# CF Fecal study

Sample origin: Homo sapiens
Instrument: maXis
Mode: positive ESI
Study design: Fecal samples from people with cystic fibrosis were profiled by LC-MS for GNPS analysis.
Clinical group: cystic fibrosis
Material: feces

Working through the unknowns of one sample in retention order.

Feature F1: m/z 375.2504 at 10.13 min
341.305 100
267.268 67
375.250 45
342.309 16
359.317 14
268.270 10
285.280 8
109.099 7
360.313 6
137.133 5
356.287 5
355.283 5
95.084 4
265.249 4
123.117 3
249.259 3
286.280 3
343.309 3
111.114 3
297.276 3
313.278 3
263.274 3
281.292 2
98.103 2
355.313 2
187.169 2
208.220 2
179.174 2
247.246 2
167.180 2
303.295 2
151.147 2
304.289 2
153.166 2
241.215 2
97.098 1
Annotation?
The ion is C21H36NaO4+. This ion alone may not settle the call. Some main peaks are unassigned, so the spectrum may be mixed.

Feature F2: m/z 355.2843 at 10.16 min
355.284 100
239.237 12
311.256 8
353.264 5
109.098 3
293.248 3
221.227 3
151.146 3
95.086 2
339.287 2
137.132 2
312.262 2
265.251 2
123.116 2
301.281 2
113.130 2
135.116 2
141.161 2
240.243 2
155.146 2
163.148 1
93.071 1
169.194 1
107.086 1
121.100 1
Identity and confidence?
Ion C21H39O4+, likely [M+H]+ of C21H38O4; structure open. Estimated probability 0.74.
Annotated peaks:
107.086 = C8H11+
121.100 = C9H13+
123.116 = C9H15+
135.116 = C10H15+
137.132 = C10H17+
163.148 = C12H19+
169.194 = C12H25+
221.227 = C16H29+
239.237 = C16H31O+
265.251 = C18H33O+ (C3H6O3 lost)
293.248 = C19H33O2+ (C2H6O2 lost)
311.256 = C19H35O3+ (C2H4O lost)
355.284 = C21H39O4+ precursor

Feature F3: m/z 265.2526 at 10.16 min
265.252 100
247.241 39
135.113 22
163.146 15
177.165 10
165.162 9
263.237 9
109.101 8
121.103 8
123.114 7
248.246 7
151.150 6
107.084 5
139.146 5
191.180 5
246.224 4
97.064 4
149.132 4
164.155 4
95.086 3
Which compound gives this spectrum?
The ion is C18H33O+. This scan alone may not settle the call.

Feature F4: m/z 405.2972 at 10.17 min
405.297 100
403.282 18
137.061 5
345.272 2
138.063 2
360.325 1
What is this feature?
Ion formula probably C23H42NaO4+. This ion alone may not settle the call.

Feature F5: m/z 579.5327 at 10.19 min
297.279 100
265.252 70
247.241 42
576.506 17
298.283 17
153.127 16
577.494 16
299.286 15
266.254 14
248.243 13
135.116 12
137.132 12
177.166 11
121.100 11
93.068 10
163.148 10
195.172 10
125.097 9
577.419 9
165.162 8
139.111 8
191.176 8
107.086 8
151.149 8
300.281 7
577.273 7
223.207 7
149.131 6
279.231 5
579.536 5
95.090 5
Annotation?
Ion formula probably C37H71O4+. Estimated probability 0.61.
Annotated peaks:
107.086 = C8H11+
121.100 = C9H13+
135.116 = C10H15+
137.132 = C10H17+
139.111 = C9H15O+
153.127 = C10H17O+
163.148 = C12H19+
247.241 = C18H31+
265.252 = C18H33O+
279.231 = C18H31O2+
297.279 = C19H37O2+
579.536 = C37H71O4+ precursor

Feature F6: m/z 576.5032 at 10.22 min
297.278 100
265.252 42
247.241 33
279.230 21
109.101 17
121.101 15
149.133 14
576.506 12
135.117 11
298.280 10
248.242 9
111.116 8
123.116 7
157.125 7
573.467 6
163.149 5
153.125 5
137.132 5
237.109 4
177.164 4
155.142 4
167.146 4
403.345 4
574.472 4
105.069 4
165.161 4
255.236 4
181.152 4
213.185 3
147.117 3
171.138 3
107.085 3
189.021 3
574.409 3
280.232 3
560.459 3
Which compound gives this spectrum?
By mass alone: 135.117 C10H15+, 123.116 C9H15+, 121.101 C9H13+, 111.116 C8H15+, 109.101 C8H13+. No confident formula. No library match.

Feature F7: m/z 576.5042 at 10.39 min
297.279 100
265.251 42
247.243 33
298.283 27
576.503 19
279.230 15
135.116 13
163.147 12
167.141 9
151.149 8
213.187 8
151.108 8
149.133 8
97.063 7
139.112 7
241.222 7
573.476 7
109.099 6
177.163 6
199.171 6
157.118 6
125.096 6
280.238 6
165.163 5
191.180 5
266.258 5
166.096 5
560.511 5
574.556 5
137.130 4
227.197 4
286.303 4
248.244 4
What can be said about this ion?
By mass alone: 165.163 C12H21+, 163.147 C12H19+, 151.149 C11H19+, 149.133 C11H17+, 139.112 C9H15O+, 135.116 C10H15+, 125.096 C8H13O+. No confident formula. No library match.

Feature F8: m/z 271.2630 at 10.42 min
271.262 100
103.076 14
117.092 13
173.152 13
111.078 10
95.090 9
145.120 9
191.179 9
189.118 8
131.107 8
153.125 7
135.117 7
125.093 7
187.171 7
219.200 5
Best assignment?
Tentatively Methyl hexadecanoate, CCCCCCCCCCCCCCCC(=O)OC or a related isomer (C17H34O2, [M+H]+).

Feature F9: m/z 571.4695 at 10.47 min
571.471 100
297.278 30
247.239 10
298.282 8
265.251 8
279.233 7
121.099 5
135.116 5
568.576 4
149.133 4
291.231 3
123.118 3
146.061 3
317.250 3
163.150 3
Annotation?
By mass alone: 149.133 C11H17+, 135.116 C10H15+. No confident formula. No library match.

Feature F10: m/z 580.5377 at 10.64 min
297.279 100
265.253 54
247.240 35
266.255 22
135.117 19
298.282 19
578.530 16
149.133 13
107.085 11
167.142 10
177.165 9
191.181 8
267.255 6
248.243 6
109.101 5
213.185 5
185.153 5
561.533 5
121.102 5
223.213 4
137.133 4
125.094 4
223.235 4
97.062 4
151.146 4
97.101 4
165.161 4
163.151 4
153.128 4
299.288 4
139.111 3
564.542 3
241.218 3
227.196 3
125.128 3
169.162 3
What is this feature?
By mass alone: 149.133 C11H17+, 135.117 C10H15+, 109.101 C8H13+, 107.085 C8H11+. No confident formula. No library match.

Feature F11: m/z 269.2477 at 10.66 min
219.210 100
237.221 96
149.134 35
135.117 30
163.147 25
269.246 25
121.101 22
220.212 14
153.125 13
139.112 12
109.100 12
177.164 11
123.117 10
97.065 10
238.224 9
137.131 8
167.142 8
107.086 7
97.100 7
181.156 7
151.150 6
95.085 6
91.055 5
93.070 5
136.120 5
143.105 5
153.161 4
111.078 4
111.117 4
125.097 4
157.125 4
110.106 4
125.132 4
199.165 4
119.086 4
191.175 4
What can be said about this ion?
The ion is C17H33O2+. Likely class: Fatty Acyls. Estimated probability 1.00.
Annotated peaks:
91.055 = C7H7+
93.070 = C7H9+
95.085 = C7H11+
97.065 = C6H9O+
97.100 = C7H13+
107.086 = C8H11+
109.100 = C8H13+
111.117 = C8H15+
121.101 = C9H13+
123.117 = C9H15+
135.117 = C10H15+
139.112 = C9H15O+
167.142 = C11H19O+
219.210 = C16H27+ (CH6O2 lost)
237.221 = C16H29O+ (CH4O lost)
269.246 = C17H33O2+ precursor

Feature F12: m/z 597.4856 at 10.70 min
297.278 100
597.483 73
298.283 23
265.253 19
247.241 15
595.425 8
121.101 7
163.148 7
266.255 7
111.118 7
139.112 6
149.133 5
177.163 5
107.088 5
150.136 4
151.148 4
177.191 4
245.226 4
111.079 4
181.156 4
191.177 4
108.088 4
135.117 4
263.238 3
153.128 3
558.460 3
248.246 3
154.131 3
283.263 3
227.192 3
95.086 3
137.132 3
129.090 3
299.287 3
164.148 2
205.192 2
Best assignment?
By mass alone: 163.148 C12H19+, 139.112 C9H15O+, 121.101 C9H13+. No confident formula. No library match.

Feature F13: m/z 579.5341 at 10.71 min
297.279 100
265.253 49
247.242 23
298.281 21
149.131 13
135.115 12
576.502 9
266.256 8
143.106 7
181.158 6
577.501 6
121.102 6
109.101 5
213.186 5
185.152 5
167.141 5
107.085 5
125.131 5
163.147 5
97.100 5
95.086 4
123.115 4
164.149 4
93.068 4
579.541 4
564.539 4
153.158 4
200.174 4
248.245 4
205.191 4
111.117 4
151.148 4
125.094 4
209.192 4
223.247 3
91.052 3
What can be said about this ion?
Ion formula probably C37H71O4+. Estimated probability 0.61.
Annotated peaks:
95.086 = C7H11+
107.085 = C8H11+
109.101 = C8H13+
121.102 = C9H13+
143.106 = C8H15O2+
163.147 = C12H19+
181.158 = C12H21O+
185.152 = C11H21O2+
247.242 = C18H31+
265.253 = C18H33O+
297.279 = C19H37O2+

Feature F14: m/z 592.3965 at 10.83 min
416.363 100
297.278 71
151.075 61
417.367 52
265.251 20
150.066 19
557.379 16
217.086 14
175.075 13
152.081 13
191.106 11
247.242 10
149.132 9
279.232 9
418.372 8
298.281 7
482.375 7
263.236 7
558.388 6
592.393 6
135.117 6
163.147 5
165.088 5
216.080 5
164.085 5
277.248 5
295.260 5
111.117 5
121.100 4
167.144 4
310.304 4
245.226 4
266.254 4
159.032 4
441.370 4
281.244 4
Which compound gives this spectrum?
Losses from the precursor: C6H8O6 to 416.363. By mass alone: 163.147 C12H19+, 149.132 C11H17+, 135.117 C10H15+. Tentative formulas, best first: C32H54N3O7+ (94% of fragment height). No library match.

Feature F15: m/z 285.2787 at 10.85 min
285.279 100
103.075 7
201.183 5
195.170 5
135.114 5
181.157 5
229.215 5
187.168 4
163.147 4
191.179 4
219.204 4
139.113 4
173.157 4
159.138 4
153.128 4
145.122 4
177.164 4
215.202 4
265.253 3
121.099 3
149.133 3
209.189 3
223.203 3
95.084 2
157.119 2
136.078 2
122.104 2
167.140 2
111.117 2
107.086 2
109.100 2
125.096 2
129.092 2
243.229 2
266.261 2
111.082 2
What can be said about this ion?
The ion is C18H37O2+.

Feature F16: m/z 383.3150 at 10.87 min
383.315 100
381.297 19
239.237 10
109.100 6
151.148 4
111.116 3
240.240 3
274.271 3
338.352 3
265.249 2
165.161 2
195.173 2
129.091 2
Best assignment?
Ion formula probably C23H43O4+. This scan alone may not settle the call.
